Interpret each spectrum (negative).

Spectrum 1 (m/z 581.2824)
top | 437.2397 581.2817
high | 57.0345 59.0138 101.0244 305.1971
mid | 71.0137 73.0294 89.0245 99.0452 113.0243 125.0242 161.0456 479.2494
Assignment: C26H45O14-; most likely C26H46O14 as [M-H]-. No structure assigned. Collision energy 27.5.
Peaks: 581.2817 C26H45O14- (precursor); 479.2494 C22H39O11-; 437.2397 C20H37O10-; 305.1971 C15H29O6-; 161.0456 C6H9O5-; 125.0242 C6H5O3-; 113.0243 C5H5O3-; 101.0244 C4H5O3-; 99.0452 C5H7O2-; 89.0245 C3H5O3-; 73.0294 C3H5O2-; 71.0137 C3H3O2-; 59.0138 C2H3O2-; 57.0345 C3H5O-

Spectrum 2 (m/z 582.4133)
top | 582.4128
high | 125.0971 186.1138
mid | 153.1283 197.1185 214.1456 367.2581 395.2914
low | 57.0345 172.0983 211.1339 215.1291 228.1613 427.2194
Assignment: Low-mass fragments fit 172.0983 C8H14NO3-, 153.1283 C10H17O-, 125.0971 C8H13O-. No formula scored well. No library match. Collision energy 27.5.

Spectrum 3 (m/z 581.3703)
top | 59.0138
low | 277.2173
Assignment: Best ion formula, uncertain: C32H53O9-. Collision energy 27.5.
Peaks: 277.2173 C18H29O2-; 59.0138 C2H3O2-

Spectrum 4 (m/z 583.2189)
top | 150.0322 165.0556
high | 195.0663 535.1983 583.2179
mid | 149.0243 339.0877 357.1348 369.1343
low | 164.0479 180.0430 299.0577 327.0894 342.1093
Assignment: [M-H]- of C31H36O11; a weak lead is buddlenol B, COc1cc(C(O)C(CO)Oc2c(OC)cc(C3Oc4c(OC)cc(C=CCO)cc4C3CO)cc2OC)ccc1O or something close to it. Collision energy 27.5.
Peaks: 583.2179 C31H35O11- (precursor); 535.1983 C30H31O9- loss of CH4O2; 369.1343 C21H21O6-; 357.1348 C20H21O6-; 339.0877 C19H15O6-; 299.0577 C16H11O6-; 195.0663 C10H11O4-; 165.0556 C9H9O3-; 150.0322 C8H6O3-•; 149.0243 C8H5O3-
Ranked candidates for C31H36O11 [M-H]-: buddlenol B, COc1cc(C(O)C(CO)Oc2c(OC)cc(C3Oc4c(OC)cc(C=CCO)cc4C3CO)cc2OC)ccc1O: 0.35; Ficusesquilignan A, COc1cc(C(O)C(CO)Oc2ccc(C3OCC4C(c5cc(OC)c(O)c(OC)c5)OCC34)cc2OC)ccc1O: 0.03; none of these: 0.62

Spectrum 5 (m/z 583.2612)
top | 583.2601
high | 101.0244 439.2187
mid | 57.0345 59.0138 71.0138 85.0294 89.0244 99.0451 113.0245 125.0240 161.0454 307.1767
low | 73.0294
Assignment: C25H43O15-; most likely C25H44O15 as [M-H]-. No structure assigned. Collision energy 27.5.
Peaks: 583.2601 C25H43O15- (precursor); 439.2187 C19H35O11-; 307.1767 C14H27O7-; 161.0454 C6H9O5-; 125.0240 C6H5O3-; 113.0245 C5H5O3-; 101.0244 C4H5O3-; 99.0451 C5H7O2-; 89.0244 C3H5O3-; 85.0294 C4H5O2-; 73.0294 C3H5O2-; 71.0138 C3H3O2-; 59.0138 C2H3O2-; 57.0345 C3H5O-

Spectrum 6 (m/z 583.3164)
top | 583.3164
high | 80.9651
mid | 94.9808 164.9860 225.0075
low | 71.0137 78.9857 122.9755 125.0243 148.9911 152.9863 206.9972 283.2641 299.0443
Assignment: Tentatively the lipid SQMG 18:0 (C27H52O11S, [M-H]-). Collision energy 27.5.
Peaks: 583.3164 C27H51O11S- (precursor); 299.0443 C9H15O9S-; 283.2641 C18H35O2-; 225.0075 C6H9O7S-; 206.9972 C6H7O6S-; 164.9860 C4H5O5S-; 152.9863 C3H5O5S-; 148.9911 C4H5O4S-; 125.0243 C6H5O3-; 122.9755 C2H3O4S-; 94.9808 CH3O3S-; 80.9651 HO3S-; 78.9857 CH3O2S-; 71.0137 C3H3O2-

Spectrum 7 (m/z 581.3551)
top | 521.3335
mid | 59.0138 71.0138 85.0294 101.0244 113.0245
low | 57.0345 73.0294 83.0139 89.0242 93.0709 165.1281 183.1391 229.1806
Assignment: Best ion formula, uncertain: C28H53O12-. Collision energy 27.5.
Peaks: 521.3335 C26H49O10- loss of C2H4O2; 229.1806 C13H25O3-; 183.1391 C11H19O2-; 165.1281 C11H17O-; 113.0245 C5H5O3-; 101.0244 C4H5O3-; 93.0709 C7H9-; 85.0294 C4H5O2-; 83.0139 C4H3O2-; 73.0294 C3H5O2-; 71.0138 C3H3O2-; 59.0138 C2H3O2-; 57.0345 C3H5O-

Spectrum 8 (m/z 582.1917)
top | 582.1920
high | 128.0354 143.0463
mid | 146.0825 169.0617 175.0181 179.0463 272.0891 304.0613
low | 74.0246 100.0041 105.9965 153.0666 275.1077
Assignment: C21H36N5O10S2-; most likely C21H37N5O10S2 as [M-H]-. No structure assigned. Collision energy 27.5.
Peaks: 582.1920 C21H36N5O10S2- (precursor); 272.0891 C10H14N3O6-; 179.0463 C8H7N2O3-; 175.0181 C5H7N2O3S-; 169.0617 C7H9N2O3-; 153.0666 C7H9N2O2-; 146.0825 C6H12NO3-; 143.0463 C5H7N2O3-; 128.0354 C5H6NO3-; 105.9965 C2H4NO2S-; 100.0041 C3H2NO3-; 74.0246 C2H4NO2-

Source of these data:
Organism listed for the study: Astragalus membranaceus
Mass spectrometer: Q Exactive
Project: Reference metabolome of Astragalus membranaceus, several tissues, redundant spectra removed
